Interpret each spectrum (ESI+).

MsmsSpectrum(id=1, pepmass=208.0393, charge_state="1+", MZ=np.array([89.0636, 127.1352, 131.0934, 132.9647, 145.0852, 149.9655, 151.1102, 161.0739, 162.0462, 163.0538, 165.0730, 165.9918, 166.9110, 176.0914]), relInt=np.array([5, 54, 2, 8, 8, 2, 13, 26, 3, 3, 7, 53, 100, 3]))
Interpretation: Reads as inorganic or metal-containing ion. This scan alone may not settle the call. Confidence 0.51. Retention 18.0 min.

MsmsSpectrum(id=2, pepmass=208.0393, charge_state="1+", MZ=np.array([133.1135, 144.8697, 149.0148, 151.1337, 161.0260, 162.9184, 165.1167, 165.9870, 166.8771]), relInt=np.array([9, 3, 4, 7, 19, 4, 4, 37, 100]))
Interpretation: Reads as inorganic or metal-containing ion. This scan alone may not settle the call. Confidence 0.74. Retention 18.2 min.

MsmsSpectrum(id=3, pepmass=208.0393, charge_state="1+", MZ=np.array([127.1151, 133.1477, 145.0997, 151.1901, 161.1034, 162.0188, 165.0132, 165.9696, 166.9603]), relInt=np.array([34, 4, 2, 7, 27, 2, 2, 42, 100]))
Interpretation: Reads as inorganic or metal-containing ion. This scan alone may not settle the call. Confidence 0.76. Retention 18.1 min.

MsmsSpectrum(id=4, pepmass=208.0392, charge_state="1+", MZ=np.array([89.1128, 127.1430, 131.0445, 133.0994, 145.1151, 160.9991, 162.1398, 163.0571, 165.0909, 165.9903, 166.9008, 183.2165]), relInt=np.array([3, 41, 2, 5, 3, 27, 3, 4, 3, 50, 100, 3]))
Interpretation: Reads as inorganic or metal-containing ion. This scan alone may not settle the call. Confidence 0.70. Retention 18.2 min.

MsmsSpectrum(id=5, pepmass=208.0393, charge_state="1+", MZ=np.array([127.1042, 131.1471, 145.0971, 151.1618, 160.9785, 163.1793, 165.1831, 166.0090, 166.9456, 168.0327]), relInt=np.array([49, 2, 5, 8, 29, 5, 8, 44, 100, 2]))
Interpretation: Reads as inorganic or metal-containing ion. This scan alone may not settle the call. Confidence 0.76. Retention 18.0 min.

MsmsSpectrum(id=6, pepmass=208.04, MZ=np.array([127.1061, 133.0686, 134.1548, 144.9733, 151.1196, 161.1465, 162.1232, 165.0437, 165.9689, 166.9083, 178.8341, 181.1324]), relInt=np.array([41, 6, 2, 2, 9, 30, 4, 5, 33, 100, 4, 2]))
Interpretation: Reads as inorganic or metal-containing ion. This scan alone may not settle the call. Confidence 0.78. Retention 18.1 min.

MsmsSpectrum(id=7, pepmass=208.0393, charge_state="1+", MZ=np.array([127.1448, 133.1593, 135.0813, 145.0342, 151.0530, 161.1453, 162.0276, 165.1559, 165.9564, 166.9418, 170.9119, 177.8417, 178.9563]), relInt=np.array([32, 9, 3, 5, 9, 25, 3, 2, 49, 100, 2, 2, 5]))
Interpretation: Reads as inorganic or metal-containing ion. This scan alone may not settle the call. Confidence 0.75. Retention 18.1 min.

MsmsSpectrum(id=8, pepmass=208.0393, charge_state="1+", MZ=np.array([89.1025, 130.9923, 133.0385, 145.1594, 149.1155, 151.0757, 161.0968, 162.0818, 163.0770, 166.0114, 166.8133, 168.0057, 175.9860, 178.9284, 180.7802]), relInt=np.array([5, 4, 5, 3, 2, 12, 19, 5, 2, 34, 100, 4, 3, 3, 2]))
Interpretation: Reads as inorganic or metal-containing ion. This scan alone may not settle the call. Confidence 0.78. Retention 18.3 min.

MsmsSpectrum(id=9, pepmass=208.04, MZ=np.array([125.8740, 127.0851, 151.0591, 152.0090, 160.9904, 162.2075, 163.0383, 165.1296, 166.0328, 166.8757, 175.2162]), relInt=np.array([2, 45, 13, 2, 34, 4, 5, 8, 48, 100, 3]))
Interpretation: Reads as inorganic or metal-containing ion. This scan alone may not settle the call. Confidence 0.74. Retention 18.2 min.

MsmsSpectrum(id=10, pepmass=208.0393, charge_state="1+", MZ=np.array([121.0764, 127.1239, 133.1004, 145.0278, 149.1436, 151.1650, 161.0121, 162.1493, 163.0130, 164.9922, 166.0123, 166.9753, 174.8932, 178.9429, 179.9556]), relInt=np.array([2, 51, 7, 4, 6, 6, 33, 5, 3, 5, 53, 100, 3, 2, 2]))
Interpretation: Reads as inorganic or metal-containing ion. This scan alone may not settle the call. Confidence 0.78. Retention 18.0 min.

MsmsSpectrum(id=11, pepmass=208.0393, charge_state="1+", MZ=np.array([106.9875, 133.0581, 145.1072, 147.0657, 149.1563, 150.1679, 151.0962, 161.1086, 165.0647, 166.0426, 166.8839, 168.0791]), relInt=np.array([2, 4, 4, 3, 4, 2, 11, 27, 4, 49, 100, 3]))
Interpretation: Reads as inorganic or metal-containing ion. This scan alone may not settle the call. Confidence 0.77. Retention 18.1 min.

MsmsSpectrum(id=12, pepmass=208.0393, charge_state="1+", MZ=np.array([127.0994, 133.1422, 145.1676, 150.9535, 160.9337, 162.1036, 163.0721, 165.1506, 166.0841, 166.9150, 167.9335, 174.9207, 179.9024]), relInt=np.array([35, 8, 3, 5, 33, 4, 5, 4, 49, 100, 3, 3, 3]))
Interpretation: Reads as inorganic or metal-containing ion. This scan alone may not settle the call. Confidence 0.76. Retention 18.0 min.

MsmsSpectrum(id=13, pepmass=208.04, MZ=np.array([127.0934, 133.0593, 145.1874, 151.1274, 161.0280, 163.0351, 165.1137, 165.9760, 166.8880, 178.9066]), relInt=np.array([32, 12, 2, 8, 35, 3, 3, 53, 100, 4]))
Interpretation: Reads as inorganic or metal-containing ion. This scan alone may not settle the call. Confidence 0.78. Retention 18.1 min.

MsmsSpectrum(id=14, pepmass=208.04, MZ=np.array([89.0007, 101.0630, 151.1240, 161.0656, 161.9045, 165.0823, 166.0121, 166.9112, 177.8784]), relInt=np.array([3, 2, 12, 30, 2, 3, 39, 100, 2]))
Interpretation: Reads as inorganic or metal-containing ion. This scan alone may not settle the call. Confidence 0.78. Retention 18.0 min.

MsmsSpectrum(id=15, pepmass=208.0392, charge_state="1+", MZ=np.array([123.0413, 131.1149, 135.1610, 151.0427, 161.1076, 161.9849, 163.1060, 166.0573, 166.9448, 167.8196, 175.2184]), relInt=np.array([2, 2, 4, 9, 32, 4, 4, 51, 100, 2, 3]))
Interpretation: Reads as inorganic or metal-containing ion. This scan alone may not settle the call. Confidence 0.76. Retention 18.2 min.

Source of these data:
Source: Thalassiosira pseudonana
Mass spectrometer: Thermo Scientific LTQ FT Ultra
This injection: method: reverse phase LC, LTQ FT Ultra, ESI positive; extract: 90:10 water:acetonitrile
Title: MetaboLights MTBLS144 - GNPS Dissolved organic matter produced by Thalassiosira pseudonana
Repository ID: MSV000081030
